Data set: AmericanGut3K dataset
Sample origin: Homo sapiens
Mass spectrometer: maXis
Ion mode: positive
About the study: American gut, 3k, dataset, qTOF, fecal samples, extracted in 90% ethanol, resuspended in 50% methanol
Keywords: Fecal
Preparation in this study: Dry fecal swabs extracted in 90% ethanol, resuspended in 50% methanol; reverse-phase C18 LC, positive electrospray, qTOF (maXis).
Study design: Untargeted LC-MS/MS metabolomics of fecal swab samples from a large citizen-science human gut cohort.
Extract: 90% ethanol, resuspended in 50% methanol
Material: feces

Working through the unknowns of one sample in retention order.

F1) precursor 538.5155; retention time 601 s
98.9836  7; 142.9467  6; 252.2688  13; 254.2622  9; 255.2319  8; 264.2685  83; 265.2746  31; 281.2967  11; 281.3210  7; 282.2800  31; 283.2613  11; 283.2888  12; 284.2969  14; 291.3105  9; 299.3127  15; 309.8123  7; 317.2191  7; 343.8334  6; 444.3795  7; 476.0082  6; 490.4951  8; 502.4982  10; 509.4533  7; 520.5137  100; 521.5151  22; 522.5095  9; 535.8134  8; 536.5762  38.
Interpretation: Tentatively the lipid Cer 34:1;O2 (C34H67NO3, [M+H]+).

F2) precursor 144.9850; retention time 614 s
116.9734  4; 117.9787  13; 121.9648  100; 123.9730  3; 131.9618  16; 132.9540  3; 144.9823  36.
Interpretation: Reads as inorganic or metal-containing ion. This scan alone may not settle the call.

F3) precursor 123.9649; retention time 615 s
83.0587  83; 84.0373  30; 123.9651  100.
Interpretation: Reads as inorganic or metal-containing ion. This scan alone may not settle the call.

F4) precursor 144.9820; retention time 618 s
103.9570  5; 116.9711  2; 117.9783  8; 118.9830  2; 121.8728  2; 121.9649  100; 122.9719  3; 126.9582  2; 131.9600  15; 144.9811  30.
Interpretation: Reads as inorganic or metal-containing ion.

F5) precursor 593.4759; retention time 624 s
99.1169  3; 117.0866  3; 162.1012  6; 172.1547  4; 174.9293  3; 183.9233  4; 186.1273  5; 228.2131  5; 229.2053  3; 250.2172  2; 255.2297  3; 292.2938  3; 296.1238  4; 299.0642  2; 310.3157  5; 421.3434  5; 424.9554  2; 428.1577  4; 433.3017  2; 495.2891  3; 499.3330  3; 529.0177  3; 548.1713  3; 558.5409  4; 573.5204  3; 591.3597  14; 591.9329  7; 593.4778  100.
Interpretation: Ion formula probably C36H65O6+. This scan alone may not settle the call.

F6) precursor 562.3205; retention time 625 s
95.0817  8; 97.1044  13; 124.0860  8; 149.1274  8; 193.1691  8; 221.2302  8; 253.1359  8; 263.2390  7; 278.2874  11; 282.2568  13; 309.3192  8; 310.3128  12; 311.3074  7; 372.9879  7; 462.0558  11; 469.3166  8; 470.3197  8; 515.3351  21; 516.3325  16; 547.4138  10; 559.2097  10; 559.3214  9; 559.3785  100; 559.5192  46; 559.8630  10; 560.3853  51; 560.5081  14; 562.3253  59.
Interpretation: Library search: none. No confident formula. Small ions: 149.1274 C6H17N2O2+, 124.0860 C6H10N3+.

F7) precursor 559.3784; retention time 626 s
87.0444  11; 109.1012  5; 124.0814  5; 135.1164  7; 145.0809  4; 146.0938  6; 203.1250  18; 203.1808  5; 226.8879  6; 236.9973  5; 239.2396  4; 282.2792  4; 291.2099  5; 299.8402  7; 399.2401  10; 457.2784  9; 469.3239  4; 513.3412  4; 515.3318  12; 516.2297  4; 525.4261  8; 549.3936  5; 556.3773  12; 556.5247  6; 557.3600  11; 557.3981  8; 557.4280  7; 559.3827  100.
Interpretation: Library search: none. No confident formula. Small ions: 135.1164 C10H15+, 109.1012 C8H13+, 87.0444 C4H7O2+.

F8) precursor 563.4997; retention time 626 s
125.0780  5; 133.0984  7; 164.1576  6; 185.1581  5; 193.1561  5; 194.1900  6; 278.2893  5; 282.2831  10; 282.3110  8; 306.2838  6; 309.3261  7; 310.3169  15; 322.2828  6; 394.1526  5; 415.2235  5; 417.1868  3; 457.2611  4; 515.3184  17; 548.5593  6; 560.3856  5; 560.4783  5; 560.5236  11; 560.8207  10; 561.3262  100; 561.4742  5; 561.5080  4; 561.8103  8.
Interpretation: The ion is C36H67O4+. This scan alone may not settle the call. Some main peaks are unassigned, so the spectrum may be mixed.
